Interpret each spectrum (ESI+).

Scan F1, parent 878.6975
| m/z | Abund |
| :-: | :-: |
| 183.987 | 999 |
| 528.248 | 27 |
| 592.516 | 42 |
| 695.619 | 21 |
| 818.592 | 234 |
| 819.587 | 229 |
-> Ion formula probably C52H97NO7P+. A better scan would help confirm this. RT = 24.2 min

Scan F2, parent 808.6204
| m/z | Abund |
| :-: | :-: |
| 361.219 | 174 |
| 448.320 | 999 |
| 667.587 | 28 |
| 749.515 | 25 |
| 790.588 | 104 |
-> Composition C47H87NO7P+; not identified further. Class: Glycerophospholipids. A better scan would help confirm this. RT = 24.1 min.
Fragment ions: 790.588 C47H83O7P+•; 448.320 C23H47NO5P+

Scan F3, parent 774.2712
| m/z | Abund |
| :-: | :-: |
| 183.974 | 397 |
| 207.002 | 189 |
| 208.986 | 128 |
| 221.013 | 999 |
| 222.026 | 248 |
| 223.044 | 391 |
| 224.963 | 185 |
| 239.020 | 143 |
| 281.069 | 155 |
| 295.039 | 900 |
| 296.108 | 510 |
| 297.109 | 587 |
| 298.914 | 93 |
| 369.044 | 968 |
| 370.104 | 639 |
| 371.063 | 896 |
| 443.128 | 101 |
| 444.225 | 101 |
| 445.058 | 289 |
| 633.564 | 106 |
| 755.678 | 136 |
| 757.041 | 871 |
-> Reads as siloxane background ion. A better scan would help confirm this. RT = 23.9 min

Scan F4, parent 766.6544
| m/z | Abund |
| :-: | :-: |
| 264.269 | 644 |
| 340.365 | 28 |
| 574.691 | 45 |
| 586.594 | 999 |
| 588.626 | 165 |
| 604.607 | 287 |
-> Composition C46H88NO7+; not identified further. RT = 23.5 min

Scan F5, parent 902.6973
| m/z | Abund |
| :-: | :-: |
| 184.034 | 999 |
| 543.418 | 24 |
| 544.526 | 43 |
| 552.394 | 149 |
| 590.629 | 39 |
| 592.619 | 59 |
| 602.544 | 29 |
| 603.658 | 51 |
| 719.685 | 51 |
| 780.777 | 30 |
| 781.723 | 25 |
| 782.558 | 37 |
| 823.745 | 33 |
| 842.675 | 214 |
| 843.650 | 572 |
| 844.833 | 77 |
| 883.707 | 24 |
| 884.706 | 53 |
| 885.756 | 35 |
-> Ion formula probably C54H97NO7P+. A better scan would help confirm this. RT = 23.9 min

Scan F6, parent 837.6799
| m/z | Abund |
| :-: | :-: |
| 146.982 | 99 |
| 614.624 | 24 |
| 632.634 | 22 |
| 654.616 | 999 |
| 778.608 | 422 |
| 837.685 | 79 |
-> Probably SM 42:1;O2, C47H95N2O6P, as [M+Na]+. RT = 24.5 min.
Fragment ions: 837.685 C47H95N2NaO6P+ precursor; 778.608 C44H86NNaO6P+ (C3H9N lost); 146.982 C2H5NaO4P+

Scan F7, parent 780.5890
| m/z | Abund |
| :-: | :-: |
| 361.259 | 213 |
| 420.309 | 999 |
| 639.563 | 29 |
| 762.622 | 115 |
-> Ion formula probably C45H83NO7P+. RT = 23.1 min

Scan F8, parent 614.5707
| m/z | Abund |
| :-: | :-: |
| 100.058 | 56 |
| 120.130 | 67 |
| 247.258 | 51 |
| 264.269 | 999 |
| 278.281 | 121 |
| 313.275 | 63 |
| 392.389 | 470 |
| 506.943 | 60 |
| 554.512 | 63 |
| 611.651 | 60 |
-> Ion formula probably C37H76NO5+. RT = 24.2 min.
Fragment ions: 554.512 C34H68NO4+ (C3H8O lost); 313.275 C19H37O3+; 264.269 C18H34N+

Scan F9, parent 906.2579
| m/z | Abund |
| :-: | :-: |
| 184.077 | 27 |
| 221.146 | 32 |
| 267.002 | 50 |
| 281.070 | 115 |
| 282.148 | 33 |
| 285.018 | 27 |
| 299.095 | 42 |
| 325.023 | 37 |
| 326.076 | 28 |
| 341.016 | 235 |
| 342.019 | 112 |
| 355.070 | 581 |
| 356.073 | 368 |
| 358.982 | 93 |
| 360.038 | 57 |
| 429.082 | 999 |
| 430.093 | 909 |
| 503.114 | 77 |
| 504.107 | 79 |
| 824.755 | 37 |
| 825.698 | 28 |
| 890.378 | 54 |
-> Reads as siloxane background ion. A better scan would help confirm this. RT = 24.1 min

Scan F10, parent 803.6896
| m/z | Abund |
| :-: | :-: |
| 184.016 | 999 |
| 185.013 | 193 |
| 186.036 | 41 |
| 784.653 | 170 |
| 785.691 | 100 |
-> Ion formula probably C46H94N2O6P+. The selected precursor is its M+2 isotope peak. RT = 23.8 min

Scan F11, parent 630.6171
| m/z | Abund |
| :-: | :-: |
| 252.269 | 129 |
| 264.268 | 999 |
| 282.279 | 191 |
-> Tentatively the lipid Cer 42:2;O2 (C42H81NO3, [M+H-H2O]+). RT = 24.4 min.
Fragment ions: 282.279 C18H36NO+; 264.268 C18H34N+; 252.269 C17H34N+

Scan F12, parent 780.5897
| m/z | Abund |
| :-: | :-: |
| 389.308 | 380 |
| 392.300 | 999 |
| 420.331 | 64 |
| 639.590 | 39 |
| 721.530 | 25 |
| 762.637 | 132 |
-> Ion formula probably C45H83NO7P+. RT = 22.9 min

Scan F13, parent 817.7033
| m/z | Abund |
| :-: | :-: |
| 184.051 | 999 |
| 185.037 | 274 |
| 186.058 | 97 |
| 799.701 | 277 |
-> Ion formula probably C47H96N2O6P+. The selected precursor is its M+2 isotope peak. RT = 24.3 min

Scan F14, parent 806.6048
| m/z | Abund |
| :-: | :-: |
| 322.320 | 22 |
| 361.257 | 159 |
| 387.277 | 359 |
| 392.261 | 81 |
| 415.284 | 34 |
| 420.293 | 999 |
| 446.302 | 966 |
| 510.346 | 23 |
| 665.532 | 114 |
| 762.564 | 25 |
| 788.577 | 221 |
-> Composition C47H85NO7P+; not identified further. Class: Glycerophospholipids. A better scan would help confirm this. RT = 23.1 min.
Fragment ions: 446.302 C23H45NO5P+; 387.277 C24H37NO3+•

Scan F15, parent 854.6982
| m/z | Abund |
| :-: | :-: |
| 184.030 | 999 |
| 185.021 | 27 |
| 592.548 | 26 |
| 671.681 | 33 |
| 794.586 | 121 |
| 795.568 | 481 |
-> Ion formula probably C50H97NO7P+. A better scan would help confirm this. RT = 24.2 min

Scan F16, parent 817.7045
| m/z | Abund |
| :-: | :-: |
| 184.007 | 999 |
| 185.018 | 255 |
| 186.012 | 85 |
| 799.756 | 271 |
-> Ion formula probably C47H96N2O6P+. The selected precursor is its M+2 isotope peak. RT = 24.5 min

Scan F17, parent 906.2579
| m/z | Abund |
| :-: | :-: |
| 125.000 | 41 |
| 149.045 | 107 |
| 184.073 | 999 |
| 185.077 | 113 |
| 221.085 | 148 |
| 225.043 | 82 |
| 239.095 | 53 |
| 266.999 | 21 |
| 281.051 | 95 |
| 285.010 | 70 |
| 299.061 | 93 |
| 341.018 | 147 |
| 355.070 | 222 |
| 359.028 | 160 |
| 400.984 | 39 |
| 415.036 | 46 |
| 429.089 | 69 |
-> Reads as siloxane background ion. RT = 24.1 min

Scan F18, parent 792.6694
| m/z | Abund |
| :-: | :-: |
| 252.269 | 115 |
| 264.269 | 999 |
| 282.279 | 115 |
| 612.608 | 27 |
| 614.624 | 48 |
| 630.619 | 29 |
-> Probably HexCer 42:2;O2, C48H91NO8, as [M+H-H2O]+. RT = 23.5 min.
Fragment ions: 614.624 C42H80NO+; 282.279 C18H36NO+; 264.269 C18H34N+; 252.269 C17H34N+

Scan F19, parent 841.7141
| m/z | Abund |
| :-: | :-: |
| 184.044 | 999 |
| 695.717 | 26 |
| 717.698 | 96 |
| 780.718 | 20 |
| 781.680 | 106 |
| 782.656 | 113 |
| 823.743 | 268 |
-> Probably SM 44:2;O2, C49H97N2O6P, as [M+H]+. A better scan would help confirm this. RT = 24.2 min.
Fragment ions: 781.680 C48H94O5P+ (CH4N2O lost); 717.698 C43H94N2O3P+

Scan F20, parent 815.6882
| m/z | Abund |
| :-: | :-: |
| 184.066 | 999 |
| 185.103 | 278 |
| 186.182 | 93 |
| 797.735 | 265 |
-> Ion formula probably C47H94N2O6P+. The selected precursor is its M+2 isotope peak. RT = 23.2 min

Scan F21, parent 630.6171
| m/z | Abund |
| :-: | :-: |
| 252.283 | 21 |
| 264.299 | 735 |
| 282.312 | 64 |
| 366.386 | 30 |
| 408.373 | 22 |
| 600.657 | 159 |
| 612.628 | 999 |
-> Composition C42H80NO2+; not identified further. A better scan would help confirm this. Much of the strong signal is not assigned to this ion. RT = 24.4 min

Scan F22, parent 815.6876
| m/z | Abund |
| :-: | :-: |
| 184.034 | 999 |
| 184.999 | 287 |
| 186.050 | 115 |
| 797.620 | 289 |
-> Ion formula probably C47H94N2O6P+. The selected precursor is its M+2 isotope peak. RT = 23.4 min

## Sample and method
Organism: Homo sapiens
Acquired on: LTQ Velos ETD
Material: blood plasma
Method: LC-MS/MS lipidomics positive mode
Clinical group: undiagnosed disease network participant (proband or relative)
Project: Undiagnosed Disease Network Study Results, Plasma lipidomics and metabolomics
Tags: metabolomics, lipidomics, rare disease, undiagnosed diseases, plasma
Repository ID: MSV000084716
